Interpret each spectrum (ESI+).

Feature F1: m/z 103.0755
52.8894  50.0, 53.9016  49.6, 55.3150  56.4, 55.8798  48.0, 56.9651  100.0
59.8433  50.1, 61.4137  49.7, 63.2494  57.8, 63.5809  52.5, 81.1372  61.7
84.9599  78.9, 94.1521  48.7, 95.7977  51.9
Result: Ion C5H11O2+, likely [M+H]+ of C5H10O2; structure open. Much of the strong signal is not assigned to this ion. The spectrum may be mixed. RT = 831 s CE 35.

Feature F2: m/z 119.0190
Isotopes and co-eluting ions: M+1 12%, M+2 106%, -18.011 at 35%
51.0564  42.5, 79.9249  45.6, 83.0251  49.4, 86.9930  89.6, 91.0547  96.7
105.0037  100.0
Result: Reads as magnesium adduct ion (MgC2H7O4+). This scan alone may not settle the call. RT = 831 s CE 35.

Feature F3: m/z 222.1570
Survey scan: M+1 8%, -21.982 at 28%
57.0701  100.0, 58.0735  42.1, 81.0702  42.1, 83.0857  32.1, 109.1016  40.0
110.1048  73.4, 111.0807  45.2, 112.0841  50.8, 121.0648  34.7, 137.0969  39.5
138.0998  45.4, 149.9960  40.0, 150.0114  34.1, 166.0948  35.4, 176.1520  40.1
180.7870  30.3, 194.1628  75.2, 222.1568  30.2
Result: Composition C14H21O2+; not identified further. What was isolated is the M+1 isotope of that ion. RT = 833 s CE 35.

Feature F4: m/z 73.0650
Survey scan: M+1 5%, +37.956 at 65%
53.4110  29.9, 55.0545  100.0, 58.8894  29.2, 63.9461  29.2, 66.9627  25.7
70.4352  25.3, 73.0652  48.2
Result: Composition C4H9O+; not identified further. RT = 835 s CE 35.

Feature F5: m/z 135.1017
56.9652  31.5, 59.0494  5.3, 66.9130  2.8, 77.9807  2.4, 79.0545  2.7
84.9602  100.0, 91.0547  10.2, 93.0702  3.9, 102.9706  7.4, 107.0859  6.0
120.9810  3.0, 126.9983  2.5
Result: Ion formula probably C6H15O3+. Much of the strong signal is not assigned to this ion. The spectrum may be mixed. RT = 835 s CE 35.

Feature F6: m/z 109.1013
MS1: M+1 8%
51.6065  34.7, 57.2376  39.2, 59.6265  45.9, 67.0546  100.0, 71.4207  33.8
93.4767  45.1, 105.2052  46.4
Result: Composition C8H13+; not identified further. This scan alone may not settle the call. Much of the strong signal is not assigned to this ion. RT = 836 s CE 35.

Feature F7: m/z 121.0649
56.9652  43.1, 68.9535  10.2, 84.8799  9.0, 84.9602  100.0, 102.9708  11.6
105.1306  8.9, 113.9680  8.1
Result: Ion formula probably C8H9O+. May be an in-source fragment. Much of the strong signal is not assigned to this ion. The spectrum may be mixed. RT = 836 s CE 35.

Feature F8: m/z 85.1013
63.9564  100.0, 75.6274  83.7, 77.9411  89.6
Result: Composition C6H13+; not identified further. This scan alone may not settle the call. Much of the strong signal is not assigned to this ion. The spectrum may be mixed. RT = 836 s CE 35.

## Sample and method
Organism: Vibrio cholerae
Acquired on: Thermo Fusion Orbitrap
Material: bacterial cells
Method: rp pos
Strain: N16961 background
Sample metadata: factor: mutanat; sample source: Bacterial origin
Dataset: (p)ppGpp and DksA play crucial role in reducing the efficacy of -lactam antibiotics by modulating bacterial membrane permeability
